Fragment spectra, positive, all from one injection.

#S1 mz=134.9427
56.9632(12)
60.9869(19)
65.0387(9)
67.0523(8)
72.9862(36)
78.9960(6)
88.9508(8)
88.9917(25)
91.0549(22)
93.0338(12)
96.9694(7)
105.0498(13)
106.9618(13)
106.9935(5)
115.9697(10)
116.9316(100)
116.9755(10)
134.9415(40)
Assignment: Mass differences fit H2O to 116.9316. RT = 50 s

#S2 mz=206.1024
55.0550(8) (C4H7+ (loss of C4H9NO5))
58.0643(8) (C3H8N+ (loss of C5H8O5))
59.0354(11)
60.0438(17) (C2H6NO+ (loss of C6H10O4))
72.0806(100) (C4H10N+ (loss of C4H6O5))
73.0839(12)
82.0511(9)
82.0642(19)
83.0480(8)
83.0589(8)
84.0429(13)
88.0398(21) (C3H6NO2+ (loss of C5H10O3))
102.0392(8)
106.0512(17)
110.0606(21) (C6H8NO+ (loss of C2H8O4))
111.0452(22) (C6H7O2+ (loss of C2H9NO3))
120.0146(14)
128.0713(41) (C6H10NO2+ (loss of C2H6O3))
129.0778(10)
133.0771(11)
144.0475(10)
145.0721(8)
152.0691(11)
160.0484(9)
164.0116(9)
164.0922(8) (C6H14NO4+ (loss of C2H2O))
170.0819(10) (C8H12NO3+ (loss of 2 H2O))
179.0942(13)
Assignment: Tentative composition C8H16NO5+. Estimated probability 0.86. RT = 86 s.
Ranked candidates for C8H15NO5 [M+H]+: 2-(Acetylamino)-2,6-Dideoxy-Alpha-Galactopyranose, CC(=O)NC1C(O)OC(C)C(O)C1O (0.47); 4-acetamido-4,6-dideoxy-galactose, CC(=O)NC1C(C)OC(O)C(O)C1O (0.03); something else (0.50)

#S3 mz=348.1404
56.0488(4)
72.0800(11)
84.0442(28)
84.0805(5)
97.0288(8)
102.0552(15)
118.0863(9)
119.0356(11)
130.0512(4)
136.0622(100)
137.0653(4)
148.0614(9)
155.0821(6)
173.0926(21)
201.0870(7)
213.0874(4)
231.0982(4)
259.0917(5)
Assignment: Composition C13H22N3O8+; not identified further. A better scan would help confirm this. RT = 90 s

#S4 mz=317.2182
56.0490(7) (C3H6N+)
69.0697(15) (C5H9+)
70.0646(34) (C4H8N+)
72.0805(34) (C4H10N+)
76.0382(10)
83.0605(7) (C4H7N2+)
84.0441(100) (C4H6NO+)
84.0806(96) (C5H10N+)
86.0960(77) (C5H12N+)
101.0724(7)
110.0717(45) (C5H8N3+)
116.0712(42) (C5H10NO2+)
129.0672(8)
129.1021(72) (C6H13N2O+ (loss of C8H16N2O3))
130.0500(16) (C5H8NO3+ (loss of C9H21N3O))
130.0864(30) (C6H12NO2+ (loss of C8H17N3O2))
130.1068(6)
143.0826(9) (C6H11N2O2+ (loss of C8H18N2O2))
143.1185(80) (C7H15N2O+ (loss of C7H14N2O3))
144.1202(11)
147.0758(16) (C5H11N2O3+ (loss of C9H18N2O))
147.1132(49) (C6H15N2O2+ (loss of C8H14N2O2))
171.0775(9) (C7H11N2O3+ (loss of C7H18N2O))
187.0710(17) (C7H11N2O4+ (loss of C7H18N2))
187.1078(36) (C8H15N2O3+ (loss of C6H14N2O))
204.1357(7)
218.1508(9) (C9H20N3O3+ (loss of C5H9NO))
240.0982(8)
Assignment: [M+H]+ of C14H28N4O4; a weak lead is isoleucylglycyllysine, CCC(C)C(N)C(=O)NCC(=O)NC(CCCCN)C(=O)O or something close to it. Estimated probability 0.51. RT = 104 s.
Ranked candidates for C14H28N4O4 [M+H]+: leucylglycyllysine, CC(C)CC(N)C(=O)NCC(=O)NC(CCCCN)C(=O)O (0.09); isoleucylglycyllysine, CCC(C)C(N)C(=O)NCC(=O)NC(CCCCN)C(=O)O (0.07); glycylisoleucyllysine, CCC(C)C(NC(=O)CN)C(=O)NC(CCCCN)C(=O)O (0.04); something else (0.80)

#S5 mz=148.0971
46.0278(4)
56.0491(100) (C3H6N+ (loss of C3H8O3))
58.0644(78) (C3H8N+ (loss of C3H6O3))
59.0483(27) (C3H7O+ (loss of C3H7NO2))
74.0228(75)
74.0596(56) (C3H8NO+ (loss of C3H6O2))
80.0489(6) (C5H6N+ (loss of CH8O3))
84.0436(66) (C4H6NO+ (loss of C2H8O2))
84.0807(12) (C5H10N+ (loss of CH2O2 + H2O))
85.0278(7) (C4H5O2+ (loss of C2H9NO))
85.0483(4)
102.0555(67) (C4H8NO2+ (loss of C2H6O))
102.0919(31) (C5H12NO+ (loss of CH2O2))
103.0931(3)
130.0494(4)
131.0532(3)
Assignment: Composition C6H14NO3+; not identified further. Class: Carboxylic acids and derivatives. A better scan would help confirm this. Estimated probability 0.95. RT = 105 s

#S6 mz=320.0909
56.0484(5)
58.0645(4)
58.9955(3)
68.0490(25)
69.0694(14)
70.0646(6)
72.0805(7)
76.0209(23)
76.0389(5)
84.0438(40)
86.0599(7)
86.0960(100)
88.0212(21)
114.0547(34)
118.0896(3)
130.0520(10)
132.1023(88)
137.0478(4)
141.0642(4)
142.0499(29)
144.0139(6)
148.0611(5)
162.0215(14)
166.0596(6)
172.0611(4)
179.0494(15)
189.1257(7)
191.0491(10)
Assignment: Low-mass fragments fit 142.0499 C6H8NO3+, 132.1023 C6H14NO2+, 114.0547 C5H8NO2+, 86.0960 C5H12N+, 86.0599 C4H8NO+, 84.0438 C4H6NO+, 72.0805 C4H10N+, 70.0646 C4H8N+, 69.0694 C5H9+, 68.0490 C4H6N+. Ranked ion formulas (unconfirmed): C19H14NO4+, score 0.47; C11H18N3O6S+, score 0.20. RT = 115 s

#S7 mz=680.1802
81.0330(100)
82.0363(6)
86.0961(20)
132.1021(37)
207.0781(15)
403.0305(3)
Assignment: Low-mass fragments fit 132.1021 C6H14NO2+, 86.0961 C5H12N+. RT = 119 s

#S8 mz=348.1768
56.0484(16)
72.0799(80) (C4H10N+)
74.0586(20)
84.0444(45) (C4H6NO+)
84.0805(26) (C5H10N+)
86.0960(19) (C5H12N+)
97.0298(11)
101.0699(9)
102.0555(30) (C4H8NO2+)
110.0719(11) (C5H8N3+)
112.0423(7)
120.0671(8)
128.1070(10) (C7H14NO+)
129.1020(8) (C6H13N2O+)
130.0855(8) (C6H12NO2+)
136.0618(47)
145.9515(6)
147.0554(5) (C8H7N2O+)
148.0611(24) (C5H10NO4+)
152.0580(6)
155.1193(7)
173.1295(100) (C8H17N2O2+ (loss of C6H9NO5))
174.1325(13)
183.1122(44) (C9H15N2O2+ (loss of C5H11NO5))
201.1231(50) (C9H17N2O3+ (loss of C5H9NO4))
217.0854(15) (C13H13O3+ (loss of CH13N3O4))
247.1261(10)
284.1722(7)
Assignment: Ion C14H26N3O7+, likely [M+H]+ of C14H25N3O7; structure open. A better scan would help confirm this. Estimated probability 0.93. RT = 141 s

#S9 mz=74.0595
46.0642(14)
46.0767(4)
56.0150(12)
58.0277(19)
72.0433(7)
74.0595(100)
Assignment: Composition C3H8NO+; not identified further. May be an in-source fragment. RT = 155 s

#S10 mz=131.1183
57.0320(5)
60.0427(4)
60.9846(6)
62.9892(6)
64.9704(5)
67.0540(4)
69.0695(16) (C5H9+ (loss of CH6N2O))
74.0237(4)
77.0397(3)
84.0433(8)
84.0791(10)
84.9637(6)
86.0072(4)
86.0963(100) (C5H12N+ (loss of CH3NO))
88.0145(3)
89.0235(5)
90.9754(4)
109.0006(4)
Assignment: Ion C6H15N2O+, likely [M+H]+ of C6H14N2O; structure open. Class: Carboxylic acids and derivatives. A better scan would help confirm this. Estimated probability 0.90. RT = 174 s.
Ranked candidates for C6H14N2O [M+H]+: isoleucinamide, CCC(C)C(N)C(N)=O (0.11); CC(C)CC(N)C(N)=O (0.07); norleucinamide, CCCCC(N)C(N)=O (0.06); something else (0.76)

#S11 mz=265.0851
55.0538(17) (C4H7+)
56.0489(84) (C3H6N+)
57.0690(18) (C4H9+)
61.0098(83) (C2H5S+)
70.0281(100) (C3H4NO+ (loss of C6H13NO4S))
70.0640(38)
74.0230(66) (C2H4NO2+ (loss of C7H13NO3S))
74.0593(39) (C3H8NO+ (loss of C6H9NO4S))
80.0499(25) (C5H6N+ (loss of C4H11NO5S))
84.0432(38)
84.0811(48) (C5H10N+ (loss of C4H7NO5S))
85.0294(17) (C4H5O2+ (loss of C5H12N2O3S))
86.0975(36) (C5H12N+ (loss of C4H5NO5S))
87.0629(20)
88.0390(23) (C3H6NO2+ (loss of C6H11NO3S))
98.0618(34)
104.0531(92) (C4H10NS+ (loss of C5H7NO5))
110.0710(48)
118.0614(17)
132.1024(18) (C6H14NO2+ (loss of C3H3NO3S))
133.0331(48)
150.0576(78) (C5H12NO2S+ (loss of C4H5NO3))
171.0766(48) (C7H11N2O3+ (loss of C2H6O2S))
176.1156(17)
217.0836(17)
242.1974(17)
247.0878(38)
249.0967(19)
Assignment: [M+H]+ of C9H16N2O5S; a weak lead is Methionyl-Aspartate, CSCCC(N)C(=O)NC(CC(=O)O)C(=O)O or something close to it. Estimated probability 0.55. RT = 182 s.
Ranked candidates for C9H16N2O5S [M+H]+: Asp-Met, CSCCC(NC(=O)C(N)CC(=O)O)C(=O)O (0.10); Methionyl-Aspartate, CSCCC(N)C(=O)NC(CC(=O)O)C(=O)O (0.09); CSCCC(NC=O)C(=O)NC(CO)C(=O)O (0.06); something else (0.75)

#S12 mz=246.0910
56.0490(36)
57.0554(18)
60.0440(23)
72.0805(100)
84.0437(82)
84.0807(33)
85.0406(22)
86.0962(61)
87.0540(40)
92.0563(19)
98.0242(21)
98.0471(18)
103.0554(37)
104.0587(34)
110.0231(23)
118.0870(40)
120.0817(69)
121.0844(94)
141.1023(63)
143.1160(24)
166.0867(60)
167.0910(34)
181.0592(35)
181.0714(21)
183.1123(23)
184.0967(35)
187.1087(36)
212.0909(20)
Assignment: Low-mass fragments fit 120.0817 C8H10N+, 118.0870 C5H12NO2+, 110.0231 C5H4NO2+, 98.0242 C4H4NO2+, 86.0962 C5H12N+, 84.0807 C5H10N+, 72.0805 C4H10N+, 60.0440 C2H6NO+, 56.0490 C3H6N+. RT = 216 s

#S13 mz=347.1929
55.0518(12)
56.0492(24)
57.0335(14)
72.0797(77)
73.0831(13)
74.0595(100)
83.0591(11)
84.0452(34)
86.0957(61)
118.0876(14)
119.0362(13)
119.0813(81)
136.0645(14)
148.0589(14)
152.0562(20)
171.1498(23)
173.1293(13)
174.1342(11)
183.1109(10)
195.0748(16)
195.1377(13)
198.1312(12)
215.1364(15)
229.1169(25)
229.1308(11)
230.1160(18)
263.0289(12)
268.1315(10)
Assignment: Low-mass fragments fit 171.1498 C9H19N2O+, 119.0813 C4H11N2O2+, 84.0452 C4H6NO+, 74.0595 C3H8NO+, 57.0335 C3H5O+, 56.0492 C3H6N+. RT = 218 s

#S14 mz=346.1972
55.0535(20) (C4H7+)
69.0692(6) (C5H9+)
70.0645(19) (C4H8N+)
71.0609(5) (C3H7N2+)
72.0801(100) (C4H10N+)
74.0062(6)
84.0443(21) (C4H6NO+)
86.0969(13) (C5H12N+)
110.0736(6)
119.0820(8) (C4H11N2O2+)
120.0791(10)
130.0508(12) (C5H8NO3+)
136.0598(9) (C4H10NO4+)
142.0496(5) (C6H8NO3+)
143.1198(6)
152.0557(21) (C4H10NO5+ (loss of C11H18N2O))
153.0601(7)
171.1504(34) (C9H19N2O+ (loss of C6H9NO5))
172.1531(7)
173.1304(8)
185.1671(7)
186.1687(8)
199.1489(8)
200.1567(7)
215.1128(9)
228.1396(10)
231.1149(7)
247.1277(17)
Assignment: Ion C15H28N3O6+, likely [M+H]+ of C15H27N3O6; structure open. Estimated probability 0.82. RT = 222 s.
Ranked candidates for C15H27N3O6 [M+H]+: Val-Val-Glu, CC(C)C(N)C(=O)NC(C(=O)NC(CCC(=O)O)C(=O)O)C(C)C (0.31); Val-Ile-Asp, CCC(C)C(NC(=O)C(N)C(C)C)C(=O)NC(CC(=O)O)C(=O)O (0.06); Val-Glu-Val, CC(C)C(N)C(=O)NC(CCC(=O)O)C(=O)NC(C(=O)O)C(C)C (0.06); Val-Asp-Leu, CC(C)CC(NC(=O)C(CC(=O)O)NC(=O)C(N)C(C)C)C(=O)O (0.05); something else (0.52)

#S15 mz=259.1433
50.0145(5)
56.0489(5) (C3H6N+)
56.9658(6)
57.0513(5)
58.0282(6) (C2H4NO+)
61.0095(11)
70.0300(5)
70.0645(100) (C4H8N+ (loss of C11H11NO2))
72.0833(6)
81.0436(5)
82.0646(7) (C5H8N+ (loss of C10H11NO2))
83.0681(5)
84.0435(15)
84.0802(26) (C5H10N+ (loss of C10H9NO2))
86.0952(18)
88.0392(6) (C3H6NO2+ (loss of C12H13N))
98.0249(5)
98.0631(8)
104.0547(8)
110.0244(5) (C5H4NO2+ (loss of C10H15N))
110.0609(5) (C6H8NO+ (loss of C9H11NO))
110.0712(15)
127.0871(9) (C6H11N2O+ (loss of C9H8O))
130.0859(8) (C6H12NO2+ (loss of C9H7N))
131.0543(5)
141.1057(6)
228.1626(6)
240.1331(5)
Assignment: Tentative composition C15H19N2O2+. Estimated probability 0.56. RT = 232 s

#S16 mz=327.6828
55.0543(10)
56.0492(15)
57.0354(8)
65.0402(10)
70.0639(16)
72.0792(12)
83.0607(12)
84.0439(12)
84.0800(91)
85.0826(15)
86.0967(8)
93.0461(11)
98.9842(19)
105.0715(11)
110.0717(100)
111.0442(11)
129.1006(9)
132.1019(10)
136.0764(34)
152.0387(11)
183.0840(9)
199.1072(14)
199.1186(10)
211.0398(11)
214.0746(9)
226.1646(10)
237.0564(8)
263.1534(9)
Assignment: Low-mass fragments fit 111.0442 C6H7O2+, 86.0967 C5H12N+, 84.0439 C4H6NO+, 83.0607 C4H7N2+, 56.0492 C3H6N+, 55.0543 C4H7+. RT = 243 s

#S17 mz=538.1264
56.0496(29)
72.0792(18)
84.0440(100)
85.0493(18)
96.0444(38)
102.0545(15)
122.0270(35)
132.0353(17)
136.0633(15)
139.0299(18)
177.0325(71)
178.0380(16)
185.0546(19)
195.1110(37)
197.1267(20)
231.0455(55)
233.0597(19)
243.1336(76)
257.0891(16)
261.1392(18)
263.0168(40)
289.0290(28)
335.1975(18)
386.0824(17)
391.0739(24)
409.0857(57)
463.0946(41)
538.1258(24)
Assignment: Mass differences fit C2H5NO2 to 463.0946, C5H7NO3 to 409.0857. Low-mass fragments fit 102.0545 C4H8NO2+, 84.0440 C4H6NO+, 56.0496 C3H6N+. RT = 259 s

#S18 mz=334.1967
56.0486(5) (C3H6N+)
69.0696(4) (C5H9+)
70.0364(5)
70.0651(7) (C4H8N+)
74.0594(26) (C3H8NO+)
84.0445(7) (C4H6NO+)
85.0274(4)
86.0960(100) (C5H12N+)
87.0991(11)
106.0504(8) (C3H8NO3+)
110.0713(5) (C5H8N3+)
117.0672(8)
120.0815(4)
129.1022(5) (C6H13N2O+)
134.1076(4)
136.0751(7) (C8H10NO+ (loss of C6H18N2O5))
142.1231(7) (C8H16NO+ (loss of C6H12N2O5))
143.1182(14) (C7H15N2O+ (loss of C7H13NO5))
155.1159(4)
158.1187(20) (C8H16NO2+ (loss of C6H12N2O4))
163.0741(5)
173.1290(4)
184.0880(4)
187.1445(87) (C9H19N2O2+ (loss of C5H9NO4))
188.1474(16)
201.1222(20)
255.1319(9)
259.0505(4)
Assignment: Tentative composition C14H28N3O6+. Estimated probability 0.59. RT = 261 s.
Ranked candidates for C14H27N3O6 [M+H]+: Thr-Ile-Thr, CCC(C)C(NC(=O)C(N)C(C)O)C(=O)NC(C(=O)O)C(C)O (0.19); Thr-Thr-Ile, CCC(C)C(NC(=O)C(NC(=O)C(N)C(C)O)C(C)O)C(=O)O (0.11); Thr-Leu-Thr, CC(C)CC(NC(=O)C(N)C(C)O)C(=O)NC(C(=O)O)C(C)O (0.04); Ile-Thr-Thr, CCC(C)C(N)C(=O)NC(C(=O)NC(C(=O)O)C(C)O)C(C)O (0.03); something else (0.63)

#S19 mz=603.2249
65.0367(6)
70.0644(14) (C4H8N+)
82.0684(8)
84.0439(83) (C4H6NO+)
85.0283(15) (C4H5O2+)
102.0553(73) (C4H8NO2+)
126.0566(16)
130.0493(65) (C5H8NO3+)
147.0770(100) (C5H11N2O3+)
199.0721(15)
207.1090(6) (C6H15N4O4+)
213.0902(12) (C12H11N3O+•)
241.0818(30) (C10H13N2O5+)
258.1105(15)
258.1266(7)
259.0931(15)
259.1129(16)
260.0949(14) (C17H12N2O+•)
260.1371(7)
276.1204(17) (C10H18N3O6+)
282.1056(7) (C7H16N5O7+)
304.0909(6)
310.1026(13)
310.1252(9) (C10H20N3O8+)
328.1166(18)
352.1162(8)
387.1529(9)
405.1624(7)
Assignment: Ion C23H35N6O13+, likely [M+H]+ of C23H34N6O13; structure open. Estimated probability 0.73. RT = 266 s

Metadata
Organism or sample type: Pseudomonas aeruginosa
Instrument: timsTOF Pro
Run details: strain: isolate F2224; material: bacterial cell pellet; time: grown to OD600 about 2; medium: LB medium; extract: methanol; method: reversed-phase C18 LC-MS, ESI positive, timsTOF Pro
Data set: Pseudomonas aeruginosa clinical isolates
